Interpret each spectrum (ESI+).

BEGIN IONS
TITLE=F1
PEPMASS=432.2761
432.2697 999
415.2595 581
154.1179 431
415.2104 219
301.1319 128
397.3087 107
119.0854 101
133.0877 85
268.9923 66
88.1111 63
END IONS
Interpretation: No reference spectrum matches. No confident formula. By mass alone: 119.0854 C9H11+, 88.1111 C5H14N+. RT = 0.4 min

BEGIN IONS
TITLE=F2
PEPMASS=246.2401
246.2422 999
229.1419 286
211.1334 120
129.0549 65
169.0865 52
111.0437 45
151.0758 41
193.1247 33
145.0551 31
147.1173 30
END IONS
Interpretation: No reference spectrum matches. No confident formula. RT = 0.8 min

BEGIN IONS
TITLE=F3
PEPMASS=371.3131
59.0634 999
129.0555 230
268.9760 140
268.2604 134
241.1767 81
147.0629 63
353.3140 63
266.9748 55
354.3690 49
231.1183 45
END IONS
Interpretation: Best ion formula, uncertain: C22H43O4+. The call may need more than this one scan. RT = 0.1 min

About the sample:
Study design: Lipidomics of HuH-7_Lok liver cells with stable overexpression of NAFLD-associated genes (TM6SF2 wild type and E167K variant) or antisense knockdown, grown in delipidated serum medium and loaded with oleic acid. The design compares variant and wild-type overexpression with vector controls, and knockdown with scrambled controls.
Run details: run type: standard; material: lipid standards; method: positive mode QTOF
Title: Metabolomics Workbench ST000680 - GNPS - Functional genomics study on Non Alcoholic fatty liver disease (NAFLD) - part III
